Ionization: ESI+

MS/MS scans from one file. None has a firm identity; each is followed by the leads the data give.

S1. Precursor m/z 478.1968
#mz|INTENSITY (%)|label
57.9312|4|
69.9507|15|
69.9724|18|
94.0653|8|C6H8N+
106.0649|5|C7H8N+
108.0804|4|C7H10N+
152.0714|12|C8H10NO2+
194.1185|11|
195.1375|25|C12H19O2+
196.0447|13|
196.0905|4|
197.1070|15|C13H13N2+
225.1027|10|C14H13N2O+
239.1191|9|
251.1171|11|C16H15N2O+
255.1123|5|C15H15N2O2+
285.1232|5|C16H17N2O3+
297.1225|16|C17H17N2O3+
302.1297|15|
303.1360|17|C19H17N3O+•
316.1445|19|C20H18N3O+
318.1587|75|C20H20N3O+
330.1597|4|
346.1556|36|C21H20N3O2+
355.1443|4|C23H19N2O2+
372.1694|9|C23H22N3O2+
376.1631|11|C19H24N2O6+•
377.1718|25|
390.1830|29|C25H26O4+•
405.1670|13|C23H23N3O4+•
419.1809|7|
432.1876|5|
450.2008|100|C25H28N3O5+
451.2068|5|
460.1882|5|C26H26N3O5+
478.1962|65|precursor
Annotation: Ion C26H28N3O6+, likely [M+H]+ of C26H27N3O6; structure open. Likely class: Tetrapyrroles and derivatives.

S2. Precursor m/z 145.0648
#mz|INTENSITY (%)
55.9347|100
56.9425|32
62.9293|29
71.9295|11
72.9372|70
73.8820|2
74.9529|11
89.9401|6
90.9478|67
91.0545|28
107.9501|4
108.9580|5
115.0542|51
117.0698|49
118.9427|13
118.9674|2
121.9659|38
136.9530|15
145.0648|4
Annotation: The ion is C10H9O+. Much of the strong signal is not assigned to this ion.

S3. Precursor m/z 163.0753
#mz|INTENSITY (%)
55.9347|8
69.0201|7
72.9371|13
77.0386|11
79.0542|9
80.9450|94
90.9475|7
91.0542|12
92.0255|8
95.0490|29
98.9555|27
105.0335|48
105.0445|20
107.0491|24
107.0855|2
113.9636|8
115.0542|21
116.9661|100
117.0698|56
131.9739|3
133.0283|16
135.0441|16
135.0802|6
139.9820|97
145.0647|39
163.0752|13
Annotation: Best ion formula, uncertain: C10H11O2+. The call may need more than this one scan.

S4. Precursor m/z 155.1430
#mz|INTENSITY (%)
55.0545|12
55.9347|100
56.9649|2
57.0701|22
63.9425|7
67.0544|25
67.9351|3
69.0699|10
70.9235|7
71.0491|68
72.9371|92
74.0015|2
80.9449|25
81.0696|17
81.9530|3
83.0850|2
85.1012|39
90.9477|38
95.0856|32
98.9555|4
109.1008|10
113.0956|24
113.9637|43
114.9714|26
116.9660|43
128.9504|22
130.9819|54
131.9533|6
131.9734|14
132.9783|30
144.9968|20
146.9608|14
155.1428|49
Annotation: Best ion formula, uncertain: C10H19O+. The call may need more than this one scan. Much of the strong signal is not assigned to this ion.

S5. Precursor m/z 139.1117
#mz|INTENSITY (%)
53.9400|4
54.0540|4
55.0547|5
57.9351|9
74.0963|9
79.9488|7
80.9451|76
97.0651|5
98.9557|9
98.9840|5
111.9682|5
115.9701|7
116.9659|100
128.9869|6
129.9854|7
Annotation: Best ion formula, uncertain: C9H15O+. The call may need more than this one scan. Much of the strong signal is not assigned to this ion.

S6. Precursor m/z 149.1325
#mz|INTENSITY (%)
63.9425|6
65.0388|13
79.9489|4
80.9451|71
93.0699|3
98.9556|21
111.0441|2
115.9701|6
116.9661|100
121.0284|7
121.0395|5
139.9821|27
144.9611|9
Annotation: Best ion formula, uncertain: C11H17+. The call may need more than this one scan. Much of the strong signal is not assigned to this ion.

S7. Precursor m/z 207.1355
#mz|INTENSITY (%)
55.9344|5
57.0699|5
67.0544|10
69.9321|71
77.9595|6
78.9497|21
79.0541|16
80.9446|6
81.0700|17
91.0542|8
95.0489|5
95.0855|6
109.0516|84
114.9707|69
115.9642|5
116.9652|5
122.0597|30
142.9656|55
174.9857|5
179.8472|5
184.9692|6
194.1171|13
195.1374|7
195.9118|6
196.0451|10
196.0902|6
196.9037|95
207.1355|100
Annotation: By mass alone: 95.0855 C7H11+, 81.0700 C6H9+, 67.0544 C5H7+, 57.0699 C4H9+.

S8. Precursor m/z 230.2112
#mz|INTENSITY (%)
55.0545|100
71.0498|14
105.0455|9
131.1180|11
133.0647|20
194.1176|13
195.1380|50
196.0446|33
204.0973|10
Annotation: Best ion formula, uncertain: C13H28NO2+.

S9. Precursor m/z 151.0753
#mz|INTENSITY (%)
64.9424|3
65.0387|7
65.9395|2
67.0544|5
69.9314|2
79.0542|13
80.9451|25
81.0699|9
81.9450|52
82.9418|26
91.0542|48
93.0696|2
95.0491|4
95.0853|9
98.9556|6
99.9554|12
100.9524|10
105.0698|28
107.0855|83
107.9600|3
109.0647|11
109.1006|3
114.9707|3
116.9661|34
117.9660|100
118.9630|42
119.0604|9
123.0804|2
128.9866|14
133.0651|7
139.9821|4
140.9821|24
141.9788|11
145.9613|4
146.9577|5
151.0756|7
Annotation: Best ion formula, uncertain: C9H11O2+. Much of the strong signal is not assigned to this ion.

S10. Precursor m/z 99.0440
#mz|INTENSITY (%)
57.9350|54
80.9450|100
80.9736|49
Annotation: Best ion formula, uncertain: C5H7O2+.

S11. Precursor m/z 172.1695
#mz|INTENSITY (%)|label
55.0544|8|C4H7+
55.9347|13|
57.0702|31|C4H9+
59.0492|1|C3H7O+
64.0157|1|
71.9294|1|
72.0444|6|C3H6NO+
72.9372|3|
83.0491|6|C5H7O+
87.0675|1|
89.9400|1|
90.9033|14|
90.9477|2|
91.0546|1|
100.0756|20|C5H10NO+
101.0598|2|
103.0321|1|
111.0439|8|
114.9717|5|
123.9450|1|
125.9612|1|
128.9503|7|
129.0540|1|
130.1222|2|C7H16NO+
131.0856|2|
131.9294|3|
146.9608|3|
148.9771|4|
149.9404|9|
155.0696|1|
172.1695|100|precursor
Annotation: Ion C10H22NO+, likely [M+H]+ of C10H21NO; structure open.
Chance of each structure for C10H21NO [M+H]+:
- WS-23, CNC(=O)C(C)(C(C)C)C(C)C, p=0.21
- something else, p=0.79

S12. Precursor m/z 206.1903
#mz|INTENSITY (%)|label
67.0545|2|
91.0542|2|C7H7+
93.0697|1|
105.0700|2|
107.0729|46|C7H9N+•
116.0529|1|
119.0852|3|C9H11+
120.0806|12|C8H10N+
134.0963|1|
147.0806|3|
196.9043|9|
206.1903|100|precursor
Annotation: Ion C14H24N+, likely [M+H]+ of C14H23N; structure open. Likely class: Pyridines and derivatives.
Chance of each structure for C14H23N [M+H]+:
- 2-methyl-5-octylpyridine, CCCCCCCCc1ccc(C)nc1, p=0.14
- 2-methyl-6-octylpyridine, CCCCCCCCc1cccc(C)n1, p=0.12
- 2-methyl-4-octylpyridine, CCCCCCCCc1ccnc(C)c1, p=0.04
- something else, p=0.70

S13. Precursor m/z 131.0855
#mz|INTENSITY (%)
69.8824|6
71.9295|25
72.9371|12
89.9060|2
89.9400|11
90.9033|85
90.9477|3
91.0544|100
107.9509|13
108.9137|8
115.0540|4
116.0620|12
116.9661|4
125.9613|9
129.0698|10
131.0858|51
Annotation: Best ion formula, uncertain: C10H11+.

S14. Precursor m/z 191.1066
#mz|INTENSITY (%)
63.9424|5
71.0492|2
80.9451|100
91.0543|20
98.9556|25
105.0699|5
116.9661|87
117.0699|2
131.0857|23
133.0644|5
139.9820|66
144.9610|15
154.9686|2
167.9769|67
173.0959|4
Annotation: Best ion formula, uncertain: C12H15O2+. The call may need more than this one scan. Much of the strong signal is not assigned to this ion.

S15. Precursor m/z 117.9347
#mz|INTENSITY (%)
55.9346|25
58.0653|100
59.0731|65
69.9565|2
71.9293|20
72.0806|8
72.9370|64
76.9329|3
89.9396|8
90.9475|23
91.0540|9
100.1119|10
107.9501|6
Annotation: Probably not a sample metabolite as such: iron adduct ion, FeCH2O3+.

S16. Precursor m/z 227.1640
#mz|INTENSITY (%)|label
55.0544|35|C4H7+
57.0702|24|C4H9+
67.0544|16|C5H7+
69.0699|9|C5H9+
70.0593|5|
71.0492|7|C4H7O+
79.0543|24|C6H7+
81.0698|17|C6H9+
83.0855|18|C6H11+
85.1011|42|C6H13+
91.0543|5|C7H7+
93.0372|6|
93.0698|19|C7H9+
95.0489|5|C6H7O+
95.0855|27|C7H11+
100.1121|100|
107.0853|9|C8H11+
109.1012|8|C8H13+
113.0957|43|C7H13O+
121.1012|10|C9H13+
132.0601|4|
163.1484|6|C12H19+
181.1592|5|C12H21O+
194.9446|8|
195.1042|6|
195.1378|6|C12H19O2+
218.1084|4|
Annotation: Ion C13H23O3+, likely [M+H]+ of C13H22O3; structure open.
